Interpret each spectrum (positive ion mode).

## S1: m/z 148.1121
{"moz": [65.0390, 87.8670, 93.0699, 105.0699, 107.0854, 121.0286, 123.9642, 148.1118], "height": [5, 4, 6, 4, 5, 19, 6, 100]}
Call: Composition C10H14N+; not identified further. RT = 7.0 min

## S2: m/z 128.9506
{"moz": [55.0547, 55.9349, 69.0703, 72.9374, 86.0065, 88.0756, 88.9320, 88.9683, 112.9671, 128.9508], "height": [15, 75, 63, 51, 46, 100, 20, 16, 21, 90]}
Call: Reads as iron adduct ion (FeC2H3NO2+). RT = 7.0 min

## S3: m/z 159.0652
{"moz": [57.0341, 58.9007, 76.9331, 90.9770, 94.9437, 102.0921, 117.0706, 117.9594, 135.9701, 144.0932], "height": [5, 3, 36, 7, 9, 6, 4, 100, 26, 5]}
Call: Reads as inorganic or metal-containing ion. RT = 7.0 min

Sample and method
Organism or sample type: Rattus norvegicus
Instrument: Q Exactive
Study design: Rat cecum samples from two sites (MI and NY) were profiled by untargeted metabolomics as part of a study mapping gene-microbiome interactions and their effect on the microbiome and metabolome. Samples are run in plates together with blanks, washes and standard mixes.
Run details: method: C18 reverse phase, positive mode, Q Exactive; setting: site MI; extract: 50% MeOH; material: cecum
Dataset: CMI - SEED - Cecum Metabolomics
